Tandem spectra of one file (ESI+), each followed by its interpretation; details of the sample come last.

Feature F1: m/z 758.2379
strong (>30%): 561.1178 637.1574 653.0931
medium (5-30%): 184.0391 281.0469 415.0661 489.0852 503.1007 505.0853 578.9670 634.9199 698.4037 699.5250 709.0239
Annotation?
Likely siloxane background ion. A better scan would help confirm this. (p = 0.93). Eluted at 15.5 min.

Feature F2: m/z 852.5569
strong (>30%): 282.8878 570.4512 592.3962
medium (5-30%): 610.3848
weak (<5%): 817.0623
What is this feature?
Ion formula probably C43H83NO13P+. This ion alone may not settle the call. Some main peaks are unassigned, so the spectrum may be mixed. Eluted at 15.6 min.

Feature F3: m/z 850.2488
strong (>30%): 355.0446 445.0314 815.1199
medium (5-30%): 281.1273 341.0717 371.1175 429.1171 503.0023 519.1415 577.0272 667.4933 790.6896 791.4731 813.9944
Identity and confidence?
Likely siloxane background ion. A better scan would help confirm this. (p = 0.93). Eluted at 15.6 min.

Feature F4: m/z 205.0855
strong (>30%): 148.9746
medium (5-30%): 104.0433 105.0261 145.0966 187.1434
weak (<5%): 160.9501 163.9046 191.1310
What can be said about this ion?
Ion formula probably C12H13O3+. A better scan would help confirm this. Some main peaks are unassigned, so the spectrum may be mixed. Eluted at 15.7 min.

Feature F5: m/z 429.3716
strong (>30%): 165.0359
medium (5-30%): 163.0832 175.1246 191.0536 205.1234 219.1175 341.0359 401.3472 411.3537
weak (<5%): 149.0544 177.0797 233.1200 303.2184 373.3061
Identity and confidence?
Ion formula C29H49O2+; adduct and structure open. A better scan would help confirm this. Some main peaks are unassigned, so the spectrum may be mixed. Eluted at 15.8 min.

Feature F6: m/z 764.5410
strong (>30%): 194.9355 570.5189 592.5043 [C33H71NO5P+]
medium (5-30%): 610.4989
weak (<5%): 522.2950 591.5417
Which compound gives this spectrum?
Ion formula probably C40H79NO10P+. A better scan would help confirm this. (p = 0.73). Eluted at 15.9 min.

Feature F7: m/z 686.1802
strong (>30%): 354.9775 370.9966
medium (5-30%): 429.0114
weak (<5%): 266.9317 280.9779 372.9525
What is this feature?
Likely siloxane background ion. A better scan would help confirm this. (p = 0.93). Eluted at 15.9 min.

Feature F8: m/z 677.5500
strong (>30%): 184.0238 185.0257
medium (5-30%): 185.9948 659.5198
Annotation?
Likely inorganic or metal-containing ion. A better scan would help confirm this. (p = 0.78). Eluted at 15.9 min.

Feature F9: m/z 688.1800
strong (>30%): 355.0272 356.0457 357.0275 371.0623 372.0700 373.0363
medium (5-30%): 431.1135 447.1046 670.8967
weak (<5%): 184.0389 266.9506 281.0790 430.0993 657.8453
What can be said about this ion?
Likely siloxane background ion. A better scan would help confirm this. (p = 0.93). Eluted at 16.0 min.

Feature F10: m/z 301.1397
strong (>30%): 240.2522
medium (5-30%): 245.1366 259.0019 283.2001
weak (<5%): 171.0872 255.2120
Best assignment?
Ion formula C16H22NaO4+; adduct and structure open. This ion alone may not settle the call. Eluted at 16.0 min.

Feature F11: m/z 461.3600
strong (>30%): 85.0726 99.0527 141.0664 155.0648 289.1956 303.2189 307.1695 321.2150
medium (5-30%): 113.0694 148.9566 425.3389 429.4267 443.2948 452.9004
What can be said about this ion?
Ion formula probably C29H49O4+. A better scan would help confirm this. Some main peaks are unassigned, so the spectrum may be mixed. Eluted at 16.1 min.

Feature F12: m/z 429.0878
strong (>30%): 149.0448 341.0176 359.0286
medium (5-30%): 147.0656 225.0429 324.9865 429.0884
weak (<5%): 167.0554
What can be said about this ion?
Likely siloxane background ion. (p = 0.95). Eluted at 16.1 min.

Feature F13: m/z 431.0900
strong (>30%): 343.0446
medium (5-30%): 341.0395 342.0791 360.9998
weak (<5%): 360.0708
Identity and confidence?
Likely inorganic or metal-containing ion. A better scan would help confirm this. (p = 0.76). Eluted at 16.2 min.

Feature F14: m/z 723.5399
strong (>30%): 540.4751 664.4678 [C36H68NNaO6P+ (C3H9N lost)]
medium (5-30%): 146.9819 [C2H5NaO4P+] 541.4781 665.4719
weak (<5%): 723.5419 [C39H77N2NaO6P+ precursor]
What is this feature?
A weak lead: SM 34:2;O2, C39H77N2O6P, [M+Na]+. (p = 0.54). Eluted at 16.3 min.

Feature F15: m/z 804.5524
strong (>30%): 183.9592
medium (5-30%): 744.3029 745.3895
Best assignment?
Ion formula probably C46H79NO8P+. Some main peaks are unassigned, so the spectrum may be mixed. Eluted at 16.3 min.

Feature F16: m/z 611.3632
strong (>30%): 499.2393 [C32H36O3P+]
medium (5-30%): 443.1770 [C28H28O3P+] 555.3021 [C36H44O3P+ (C4H8 lost)]
What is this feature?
Ion formula probably C40H52O3P+. Class: Benzene and substituted derivatives. (p = 0.66). Eluted at 16.4 min.
Ranked candidates for C40H51O3P [M+H]+: 10% CC(C)(C)c1ccc(OP(Oc2ccc(-c3ccccc3)cc2)Oc2ccc(C(C)(C)C)cc2C(C)(C)C)c(C(C)(C)C)c1 (in silico) | 90% not listed

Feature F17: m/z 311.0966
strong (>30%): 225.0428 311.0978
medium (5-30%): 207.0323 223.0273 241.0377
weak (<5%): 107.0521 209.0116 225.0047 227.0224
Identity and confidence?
Likely siloxane background ion. (p = 0.95). Eluted at 16.5 min.

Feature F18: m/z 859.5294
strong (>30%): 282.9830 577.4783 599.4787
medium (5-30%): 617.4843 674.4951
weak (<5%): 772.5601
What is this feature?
Ion formula probably C45H80O13P+. A better scan would help confirm this. Eluted at 16.7 min.

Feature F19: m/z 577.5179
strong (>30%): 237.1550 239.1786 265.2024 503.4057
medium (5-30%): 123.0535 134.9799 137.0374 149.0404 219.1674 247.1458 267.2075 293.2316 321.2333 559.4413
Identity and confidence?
Ion formula C37H69O4+; adduct and structure open. A better scan would help confirm this. Some main peaks are unassigned, so the spectrum may be mixed. Eluted at 16.8 min.

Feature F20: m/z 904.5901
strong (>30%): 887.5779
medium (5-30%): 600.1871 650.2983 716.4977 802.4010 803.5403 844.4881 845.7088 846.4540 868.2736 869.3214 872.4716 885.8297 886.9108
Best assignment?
Ion formula probably C47H87NO13P+. A better scan would help confirm this. Some main peaks are unassigned, so the spectrum may be mixed. Eluted at 16.9 min.

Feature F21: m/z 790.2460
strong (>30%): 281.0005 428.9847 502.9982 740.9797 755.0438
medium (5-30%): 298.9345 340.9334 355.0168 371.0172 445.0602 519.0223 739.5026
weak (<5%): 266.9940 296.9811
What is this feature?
Likely siloxane background ion. A better scan would help confirm this. (p = 0.93). Eluted at 17.0 min.

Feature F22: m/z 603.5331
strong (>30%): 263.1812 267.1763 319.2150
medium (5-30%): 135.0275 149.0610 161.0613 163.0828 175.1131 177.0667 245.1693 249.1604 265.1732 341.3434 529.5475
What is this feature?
Ion formula C39H71O4+; adduct and structure open. A better scan would help confirm this. Eluted at 17.1 min.

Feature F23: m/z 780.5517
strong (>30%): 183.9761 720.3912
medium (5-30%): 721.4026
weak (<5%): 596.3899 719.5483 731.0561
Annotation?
Ion formula probably C44H79NO8P+. A better scan would help confirm this. (p = 0.84). Eluted at 17.2 min.

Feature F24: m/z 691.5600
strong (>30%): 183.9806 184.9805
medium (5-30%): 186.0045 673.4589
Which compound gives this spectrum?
Likely inorganic or metal-containing ion. A better scan would help confirm this. (p = 0.51). Eluted at 17.2 min.

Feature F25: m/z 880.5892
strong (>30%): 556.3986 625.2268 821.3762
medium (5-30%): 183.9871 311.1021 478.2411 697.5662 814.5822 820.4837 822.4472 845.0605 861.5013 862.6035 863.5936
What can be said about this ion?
Ion formula probably C45H87NO13P+. A better scan would help confirm this. Eluted at 17.2 min.

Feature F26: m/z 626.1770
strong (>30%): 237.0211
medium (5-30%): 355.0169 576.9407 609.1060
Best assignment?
Likely siloxane background ion. A better scan would help confirm this. (p = 0.93). Eluted at 17.4 min.

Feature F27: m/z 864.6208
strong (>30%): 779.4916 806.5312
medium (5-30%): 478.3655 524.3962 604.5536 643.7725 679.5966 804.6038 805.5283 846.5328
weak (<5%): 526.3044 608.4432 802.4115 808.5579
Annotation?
Ion formula probably C46H90NO11S+. A better scan would help confirm this. Some main peaks are unassigned, so the spectrum may be mixed. Eluted at 17.4 min.

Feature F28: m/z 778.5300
strong (>30%): 146.9817 [C2H5NaO4P+] 573.4877 [C37H65O4+] 595.4696 719.4616 [C39H69NaO8P+ (C3H9N lost)]
medium (5-30%): 778.5359 [C42H78NNaO8P+ precursor]
Which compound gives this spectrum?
Ion formula probably C42H78NNaO8P+. Class: Glycerophospholipids. (p = 0.51). Eluted at 17.5 min.

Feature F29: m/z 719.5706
strong (>30%): 183.9914 [C7H5O4P+•] 595.4000
medium (5-30%): 701.4624
weak (<5%): 670.0938
What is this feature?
A weak lead: SM 34:1;O3, C39H79N2O7P, [M+H]+. A better scan would help confirm this. (p = 0.63). Eluted at 17.5 min.

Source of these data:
Species: Homo sapiens
Acquired on: LTQ Velos ETD
Run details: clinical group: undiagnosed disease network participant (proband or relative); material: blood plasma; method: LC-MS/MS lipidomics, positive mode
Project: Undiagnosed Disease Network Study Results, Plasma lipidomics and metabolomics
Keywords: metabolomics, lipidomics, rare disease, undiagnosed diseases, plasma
